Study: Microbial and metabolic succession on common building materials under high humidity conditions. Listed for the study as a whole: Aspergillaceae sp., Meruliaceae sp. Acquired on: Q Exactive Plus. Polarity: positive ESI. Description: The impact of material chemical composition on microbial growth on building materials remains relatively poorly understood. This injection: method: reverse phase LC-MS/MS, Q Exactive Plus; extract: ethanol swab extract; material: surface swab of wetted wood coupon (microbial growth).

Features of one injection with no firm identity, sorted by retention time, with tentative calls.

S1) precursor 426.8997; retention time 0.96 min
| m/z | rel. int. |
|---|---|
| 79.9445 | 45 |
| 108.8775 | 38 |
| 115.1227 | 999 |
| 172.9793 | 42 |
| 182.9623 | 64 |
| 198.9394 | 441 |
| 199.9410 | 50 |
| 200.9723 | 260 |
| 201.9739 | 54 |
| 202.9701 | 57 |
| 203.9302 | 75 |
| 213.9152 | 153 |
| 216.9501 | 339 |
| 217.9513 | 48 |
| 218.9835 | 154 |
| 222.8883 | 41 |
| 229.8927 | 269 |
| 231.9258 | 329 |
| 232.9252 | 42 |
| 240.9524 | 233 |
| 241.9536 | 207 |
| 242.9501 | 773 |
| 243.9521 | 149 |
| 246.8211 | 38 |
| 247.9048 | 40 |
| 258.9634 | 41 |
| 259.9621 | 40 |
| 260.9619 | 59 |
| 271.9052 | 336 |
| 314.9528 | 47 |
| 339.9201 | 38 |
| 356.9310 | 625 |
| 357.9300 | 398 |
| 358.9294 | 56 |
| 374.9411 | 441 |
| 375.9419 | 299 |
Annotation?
Reads as inorganic or metal-containing ion.

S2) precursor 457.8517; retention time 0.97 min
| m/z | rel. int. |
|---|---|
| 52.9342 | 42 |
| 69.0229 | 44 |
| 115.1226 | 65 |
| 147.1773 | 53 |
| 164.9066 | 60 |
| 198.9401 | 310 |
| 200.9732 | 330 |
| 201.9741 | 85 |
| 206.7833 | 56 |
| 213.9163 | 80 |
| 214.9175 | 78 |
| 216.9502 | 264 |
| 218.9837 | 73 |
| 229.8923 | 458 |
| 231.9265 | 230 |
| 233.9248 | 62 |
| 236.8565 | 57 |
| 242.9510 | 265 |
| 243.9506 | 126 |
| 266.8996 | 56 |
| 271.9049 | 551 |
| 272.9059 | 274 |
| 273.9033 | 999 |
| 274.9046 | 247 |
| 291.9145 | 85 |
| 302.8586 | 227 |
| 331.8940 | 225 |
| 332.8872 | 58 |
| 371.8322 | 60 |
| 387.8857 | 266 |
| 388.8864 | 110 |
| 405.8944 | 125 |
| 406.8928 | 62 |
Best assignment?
Reads as inorganic or metal-containing ion.

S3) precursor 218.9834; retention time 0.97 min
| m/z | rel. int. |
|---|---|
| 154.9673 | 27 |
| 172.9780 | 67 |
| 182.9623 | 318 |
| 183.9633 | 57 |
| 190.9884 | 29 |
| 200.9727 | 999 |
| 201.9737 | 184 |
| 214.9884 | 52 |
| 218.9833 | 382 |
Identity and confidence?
Reads as inorganic or metal-containing ion.

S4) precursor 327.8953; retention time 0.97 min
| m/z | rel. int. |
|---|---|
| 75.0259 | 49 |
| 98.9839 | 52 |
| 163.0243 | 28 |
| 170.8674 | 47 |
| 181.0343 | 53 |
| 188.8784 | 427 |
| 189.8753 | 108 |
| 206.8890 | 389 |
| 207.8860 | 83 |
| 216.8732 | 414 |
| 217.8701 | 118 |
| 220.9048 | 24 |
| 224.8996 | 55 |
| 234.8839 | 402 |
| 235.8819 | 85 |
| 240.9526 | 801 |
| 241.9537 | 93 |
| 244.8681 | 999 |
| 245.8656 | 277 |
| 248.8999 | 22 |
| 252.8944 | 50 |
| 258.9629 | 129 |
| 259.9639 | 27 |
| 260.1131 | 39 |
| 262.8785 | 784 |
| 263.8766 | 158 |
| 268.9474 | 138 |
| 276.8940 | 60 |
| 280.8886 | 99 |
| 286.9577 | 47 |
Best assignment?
Reads as inorganic or metal-containing ion.

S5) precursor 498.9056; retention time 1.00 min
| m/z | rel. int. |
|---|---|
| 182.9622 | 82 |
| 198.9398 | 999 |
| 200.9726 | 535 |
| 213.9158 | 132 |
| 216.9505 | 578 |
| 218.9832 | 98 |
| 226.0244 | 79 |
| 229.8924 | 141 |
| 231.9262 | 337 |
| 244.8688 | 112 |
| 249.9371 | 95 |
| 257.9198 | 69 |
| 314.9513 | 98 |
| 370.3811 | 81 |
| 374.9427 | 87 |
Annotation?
Reads as inorganic or metal-containing ion.

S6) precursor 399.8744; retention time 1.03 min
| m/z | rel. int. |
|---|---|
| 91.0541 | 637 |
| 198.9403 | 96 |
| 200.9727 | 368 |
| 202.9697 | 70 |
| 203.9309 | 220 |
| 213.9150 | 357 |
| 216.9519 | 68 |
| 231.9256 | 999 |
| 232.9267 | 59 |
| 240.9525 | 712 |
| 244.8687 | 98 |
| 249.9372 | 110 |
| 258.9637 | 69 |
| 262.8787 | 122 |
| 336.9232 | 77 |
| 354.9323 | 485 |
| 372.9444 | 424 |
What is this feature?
Reads as inorganic or metal-containing ion.

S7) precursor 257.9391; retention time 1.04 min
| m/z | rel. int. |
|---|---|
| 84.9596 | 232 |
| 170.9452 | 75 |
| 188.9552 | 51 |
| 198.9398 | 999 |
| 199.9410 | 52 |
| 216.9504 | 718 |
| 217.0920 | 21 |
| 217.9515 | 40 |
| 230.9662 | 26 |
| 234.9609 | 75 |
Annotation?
Reads as inorganic or metal-containing ion.

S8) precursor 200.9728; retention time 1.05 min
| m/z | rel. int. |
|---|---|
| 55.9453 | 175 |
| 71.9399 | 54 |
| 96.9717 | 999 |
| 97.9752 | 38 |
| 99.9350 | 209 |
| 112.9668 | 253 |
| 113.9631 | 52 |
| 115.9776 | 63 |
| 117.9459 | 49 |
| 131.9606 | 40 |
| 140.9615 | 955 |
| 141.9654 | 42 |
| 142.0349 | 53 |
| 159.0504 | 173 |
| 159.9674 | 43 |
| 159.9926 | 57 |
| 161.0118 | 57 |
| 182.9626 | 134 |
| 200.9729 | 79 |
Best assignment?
Reads as inorganic or metal-containing ion.

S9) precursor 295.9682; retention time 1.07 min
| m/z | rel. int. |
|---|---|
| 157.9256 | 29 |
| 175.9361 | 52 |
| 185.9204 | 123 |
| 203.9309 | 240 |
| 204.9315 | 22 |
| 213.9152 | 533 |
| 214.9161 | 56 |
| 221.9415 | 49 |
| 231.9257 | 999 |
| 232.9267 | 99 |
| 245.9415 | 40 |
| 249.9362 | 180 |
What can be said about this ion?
Reads as inorganic or metal-containing ion.

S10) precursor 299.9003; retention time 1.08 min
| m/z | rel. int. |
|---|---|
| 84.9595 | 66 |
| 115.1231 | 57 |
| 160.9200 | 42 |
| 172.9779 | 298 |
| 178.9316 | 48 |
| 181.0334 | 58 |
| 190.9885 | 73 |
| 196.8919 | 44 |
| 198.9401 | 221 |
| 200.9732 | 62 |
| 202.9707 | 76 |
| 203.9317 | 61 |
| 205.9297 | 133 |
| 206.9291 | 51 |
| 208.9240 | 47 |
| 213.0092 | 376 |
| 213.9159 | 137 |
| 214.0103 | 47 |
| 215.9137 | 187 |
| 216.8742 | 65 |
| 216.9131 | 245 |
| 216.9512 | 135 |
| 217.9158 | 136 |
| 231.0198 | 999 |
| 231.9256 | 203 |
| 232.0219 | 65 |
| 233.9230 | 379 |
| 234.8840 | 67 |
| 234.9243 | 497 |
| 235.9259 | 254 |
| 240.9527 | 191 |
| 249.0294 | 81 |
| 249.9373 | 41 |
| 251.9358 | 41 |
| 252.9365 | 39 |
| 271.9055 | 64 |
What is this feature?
Reads as inorganic or metal-containing ion.

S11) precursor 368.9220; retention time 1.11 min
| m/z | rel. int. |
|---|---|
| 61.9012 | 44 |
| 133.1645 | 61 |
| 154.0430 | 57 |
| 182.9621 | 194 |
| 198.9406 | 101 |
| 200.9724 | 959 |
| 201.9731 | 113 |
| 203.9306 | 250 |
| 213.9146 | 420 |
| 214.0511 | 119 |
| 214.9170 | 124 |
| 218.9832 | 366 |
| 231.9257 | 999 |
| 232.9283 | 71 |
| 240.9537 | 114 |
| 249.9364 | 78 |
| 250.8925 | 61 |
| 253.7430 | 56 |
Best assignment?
Reads as inorganic or metal-containing ion.

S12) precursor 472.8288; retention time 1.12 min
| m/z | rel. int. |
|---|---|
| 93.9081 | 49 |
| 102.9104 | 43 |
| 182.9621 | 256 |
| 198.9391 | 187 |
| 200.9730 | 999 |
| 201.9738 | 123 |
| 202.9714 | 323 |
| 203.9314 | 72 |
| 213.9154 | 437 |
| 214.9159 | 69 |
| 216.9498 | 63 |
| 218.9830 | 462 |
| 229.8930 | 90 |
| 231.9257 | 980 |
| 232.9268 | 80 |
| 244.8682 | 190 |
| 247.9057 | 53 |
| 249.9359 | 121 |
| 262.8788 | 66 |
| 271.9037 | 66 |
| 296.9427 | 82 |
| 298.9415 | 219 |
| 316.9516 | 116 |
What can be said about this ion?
Reads as inorganic or metal-containing ion.

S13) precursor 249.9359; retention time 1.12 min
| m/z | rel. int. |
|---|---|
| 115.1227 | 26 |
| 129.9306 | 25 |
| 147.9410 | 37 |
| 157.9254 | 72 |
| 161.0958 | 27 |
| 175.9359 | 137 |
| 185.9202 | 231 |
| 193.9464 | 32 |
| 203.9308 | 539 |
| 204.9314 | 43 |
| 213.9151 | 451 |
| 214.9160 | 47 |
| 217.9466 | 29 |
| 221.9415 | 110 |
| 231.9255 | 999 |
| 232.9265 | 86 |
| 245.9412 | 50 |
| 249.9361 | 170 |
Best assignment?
Reads as inorganic or metal-containing ion.

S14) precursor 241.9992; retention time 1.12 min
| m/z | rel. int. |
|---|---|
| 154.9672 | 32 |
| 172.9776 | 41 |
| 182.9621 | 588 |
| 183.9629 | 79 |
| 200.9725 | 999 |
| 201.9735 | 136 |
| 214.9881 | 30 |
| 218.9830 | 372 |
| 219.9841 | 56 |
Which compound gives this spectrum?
Reads as inorganic or metal-containing ion.

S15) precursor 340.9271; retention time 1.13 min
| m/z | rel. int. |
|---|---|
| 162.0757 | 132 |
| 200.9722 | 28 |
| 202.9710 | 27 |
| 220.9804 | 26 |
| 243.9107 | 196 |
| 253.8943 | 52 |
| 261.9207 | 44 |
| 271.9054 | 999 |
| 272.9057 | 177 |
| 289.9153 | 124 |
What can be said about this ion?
Reads as inorganic or metal-containing ion.
